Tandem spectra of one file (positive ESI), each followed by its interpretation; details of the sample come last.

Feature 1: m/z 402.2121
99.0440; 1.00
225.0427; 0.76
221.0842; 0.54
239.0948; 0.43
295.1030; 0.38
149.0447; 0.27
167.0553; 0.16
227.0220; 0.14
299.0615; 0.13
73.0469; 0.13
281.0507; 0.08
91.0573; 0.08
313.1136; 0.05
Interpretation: Reads as siloxane background ion. (p = 0.95). Retention 1258 s.

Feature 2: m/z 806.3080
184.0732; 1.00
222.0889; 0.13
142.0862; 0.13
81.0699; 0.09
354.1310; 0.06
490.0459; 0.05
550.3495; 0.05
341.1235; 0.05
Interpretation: Fragments with one fitting formula: 142.0862 C7H12NO2+, 81.0699 C6H9+. Retention 1290 s.

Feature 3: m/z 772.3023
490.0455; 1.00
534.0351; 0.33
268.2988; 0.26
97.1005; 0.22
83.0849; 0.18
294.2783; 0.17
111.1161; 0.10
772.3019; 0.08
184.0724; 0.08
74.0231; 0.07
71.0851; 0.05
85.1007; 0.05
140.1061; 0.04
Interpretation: Fragments with one fitting formula: 111.1161 C8H15+, 97.1005 C7H13+, 83.0849 C6H11+, 74.0231 C2H4NO2+, 71.0851 C5H11+. Retention 1295 s.

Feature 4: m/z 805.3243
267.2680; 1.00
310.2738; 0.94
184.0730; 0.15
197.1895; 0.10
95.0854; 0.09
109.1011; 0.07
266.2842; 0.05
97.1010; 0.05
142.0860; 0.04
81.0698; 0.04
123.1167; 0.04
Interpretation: Fragments with one fitting formula: 109.1011 C8H13+, 95.0854 C7H11+. Retention 1296 s.

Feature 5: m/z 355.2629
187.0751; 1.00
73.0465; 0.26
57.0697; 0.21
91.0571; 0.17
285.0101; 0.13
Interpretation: Fragments with one fitting formula: 57.0697 C4H9+. Ranked ion formulas (unconfirmed): C24H35O2+ (59% of fragment height). Retention 1298 s.

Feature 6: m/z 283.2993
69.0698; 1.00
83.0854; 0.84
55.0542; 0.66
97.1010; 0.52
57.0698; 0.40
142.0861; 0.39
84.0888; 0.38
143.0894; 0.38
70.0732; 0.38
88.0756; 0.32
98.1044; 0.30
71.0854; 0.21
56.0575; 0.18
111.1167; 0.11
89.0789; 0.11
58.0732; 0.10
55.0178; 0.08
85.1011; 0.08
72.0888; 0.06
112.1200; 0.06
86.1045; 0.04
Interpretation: Tentatively the lipid FOH 19:1 (C19H38O, [M+H]+). (p = 0.51). Retention 1302 s.
Annotated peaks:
  m/z 55.0542 C4H7+
  m/z 57.0698 C4H9+
  m/z 69.0698 C5H9+
  m/z 71.0854 C5H11+
  m/z 83.0854 C6H11+
  m/z 85.1011 C6H13+
  m/z 97.1010 C7H13+
  m/z 111.1167 C8H15+

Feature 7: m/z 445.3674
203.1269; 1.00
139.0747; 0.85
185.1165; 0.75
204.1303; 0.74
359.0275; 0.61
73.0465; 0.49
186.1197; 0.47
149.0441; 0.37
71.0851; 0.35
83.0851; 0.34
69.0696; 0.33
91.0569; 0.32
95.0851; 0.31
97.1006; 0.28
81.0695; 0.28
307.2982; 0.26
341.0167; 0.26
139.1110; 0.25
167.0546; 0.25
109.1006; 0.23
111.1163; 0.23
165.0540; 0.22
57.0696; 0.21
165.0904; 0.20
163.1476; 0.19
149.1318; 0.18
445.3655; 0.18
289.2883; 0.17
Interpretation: Fragments with one fitting formula: 163.1476 C12H19+, 149.1318 C11H17+, 149.0441 C5H9O5+, 139.1110 C9H15O+, 111.1163 C8H15+, 109.1006 C8H13+, 97.1006 C7H13+, 95.0851 C7H11+, 83.0851 C6H11+, 81.0695 C6H9+, 71.0851 C5H11+, 69.0696 C5H9+, 57.0696 C4H9+. Retention 1338 s.

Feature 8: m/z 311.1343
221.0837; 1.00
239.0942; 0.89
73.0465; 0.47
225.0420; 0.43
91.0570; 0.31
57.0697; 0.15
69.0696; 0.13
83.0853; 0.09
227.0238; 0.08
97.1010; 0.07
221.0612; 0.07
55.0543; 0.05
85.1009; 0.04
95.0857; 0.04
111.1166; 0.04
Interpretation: Reads as siloxane background ion. (p = 0.95). Retention 1346 s.

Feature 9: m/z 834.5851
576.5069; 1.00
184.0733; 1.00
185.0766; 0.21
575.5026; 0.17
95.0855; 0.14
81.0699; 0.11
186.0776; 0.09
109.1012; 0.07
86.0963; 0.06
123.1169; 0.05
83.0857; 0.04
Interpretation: Best ion formula, uncertain: C44H85NO11P+. (p = 0.56). Retention 1377 s.
Annotated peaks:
  m/z 81.0699 C6H9+
  m/z 83.0857 C6H11+
  m/z 95.0855 C7H11+
  m/z 109.1012 C8H13+
  m/z 123.1169 C9H15+
  m/z 184.0733 C5H15NO4P+
  m/z 575.5026 C37H67O4+

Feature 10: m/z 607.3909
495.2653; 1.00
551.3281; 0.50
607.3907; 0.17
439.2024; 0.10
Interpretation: Ion C38H56O4P+, likely [M+H]+ of C38H55O4P; structure open. (p = 0.72). Retention 1389 s.
Structure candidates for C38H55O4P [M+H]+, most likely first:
  CC(C)(C)c1ccc(OP(=O)(Oc2ccc(C(C)(C)C)cc2C(C)(C)C)Oc2ccc(C(C)(C)C)cc2C(C)(C)C)cc1 (in silico): 0.12
  (2-tert-butylphenyl) bis(2,4-ditert-butylphenyl) phosphate, CC(C)(C)c1ccc(OP(=O)(Oc2ccccc2C(C)(C)C)Oc2ccc(C(C)(C)C)cc2C(C)(C)C)c(C(C)(C)C)c1: 0.04
  CC(C)(C)CC(C)(C)c1ccc(OP(=O)(Oc2ccc(C(C)(C)C)cc2)Oc2ccc(C(C)(C)CC(C)(C)C)cc2)cc1 (in silico): 0.03
  not listed: 0.81
Annotated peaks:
  m/z 439.2024 C26H32O4P+
  m/z 495.2653 C30H40O4P+
  m/z 551.3281 C34H48O4P+ (loss of C4H8)
  m/z 607.3907 C38H56O4P+ precursor

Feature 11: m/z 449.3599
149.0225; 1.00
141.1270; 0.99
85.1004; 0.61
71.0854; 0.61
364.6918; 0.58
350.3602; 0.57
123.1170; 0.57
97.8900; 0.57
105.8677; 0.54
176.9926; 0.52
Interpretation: The ion is C26H50NaO4+. This ion alone may not settle the call. Retention 1412 s.

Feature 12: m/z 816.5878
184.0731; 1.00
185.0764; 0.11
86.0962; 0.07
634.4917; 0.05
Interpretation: Best ion formula, uncertain: C46H84NNaO7P+. Likely class: Glycerophospholipids. (p = 0.57). Retention 1436 s.
Annotated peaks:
  m/z 86.0962 C5H12N+

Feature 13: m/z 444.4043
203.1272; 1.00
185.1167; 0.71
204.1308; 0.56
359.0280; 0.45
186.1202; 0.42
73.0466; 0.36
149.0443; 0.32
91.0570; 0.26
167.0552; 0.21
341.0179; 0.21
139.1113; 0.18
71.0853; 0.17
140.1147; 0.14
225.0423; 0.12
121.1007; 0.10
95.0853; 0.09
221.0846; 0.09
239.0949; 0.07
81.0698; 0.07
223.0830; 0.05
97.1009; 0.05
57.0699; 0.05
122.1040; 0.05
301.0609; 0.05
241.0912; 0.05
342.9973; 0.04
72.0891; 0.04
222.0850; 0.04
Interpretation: Ion C26H54NO4+, likely [M+NH4]+ of C26H50O4; structure open. Much of the strong signal is not assigned to this ion. Retention 1479 s.

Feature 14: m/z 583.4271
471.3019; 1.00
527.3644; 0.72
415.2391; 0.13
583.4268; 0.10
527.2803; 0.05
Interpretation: Ion C37H60O3P+, likely [M+H]+ of C37H59O3P; structure open. (p = 0.83). Retention 1513 s.
Structure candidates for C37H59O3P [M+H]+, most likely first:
  CCCCC(CC)COP1Oc2c(cc(C(C)(C)C)cc2C(C)(C)C)Cc2cc(C(C)(C)C)cc(C(C)(C)C)c2O1: 0.10
  CCCCCCCCOP1Oc2c(cc(C(C)(C)C)cc2C(C)(C)C)Cc2cc(C(C)(C)C)cc(C(C)(C)C)c2O1: 0.10
  CCCCCCCCOc1c(C(C)(C)C)cc(C(C)(C)C)c2c1Cc1cc(C(C)(C)C)cc(C(C)(C)C)c1OPO2: 0.03
  not listed: 0.77
Annotated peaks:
  m/z 415.2391 C25H36O3P+
  m/z 471.3019 C29H44O3P+
  m/z 527.3644 C33H52O3P+ (loss of C4H8)
  m/z 583.4268 C37H60O3P+ precursor

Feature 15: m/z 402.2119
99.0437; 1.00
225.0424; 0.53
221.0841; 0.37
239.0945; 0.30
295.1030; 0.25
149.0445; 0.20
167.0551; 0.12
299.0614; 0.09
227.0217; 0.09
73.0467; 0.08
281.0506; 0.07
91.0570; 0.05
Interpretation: Reads as siloxane background ion. (p = 0.95). Retention 1522 s.

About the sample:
Organism or sample type: Homo sapiens
Instrument: Orbitrap Eclipse
Sample: material: plasma (NIST SRM 1950 reference material)
Study: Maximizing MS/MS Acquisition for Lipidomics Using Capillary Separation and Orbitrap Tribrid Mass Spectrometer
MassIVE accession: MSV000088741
